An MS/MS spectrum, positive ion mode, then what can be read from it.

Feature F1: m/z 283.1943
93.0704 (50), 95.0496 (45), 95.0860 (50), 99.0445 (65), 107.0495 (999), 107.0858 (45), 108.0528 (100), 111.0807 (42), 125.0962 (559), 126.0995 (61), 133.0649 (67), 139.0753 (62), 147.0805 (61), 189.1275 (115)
Low-mass fragments fit 95.0860 C7H11+. Retention 3.4 min.

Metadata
Species: Homo sapiens
Instrument: Q Exactive
Preparation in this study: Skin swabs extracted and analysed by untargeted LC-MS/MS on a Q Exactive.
Sample metadata: material: skin swab
Dataset: MS Person Group 2
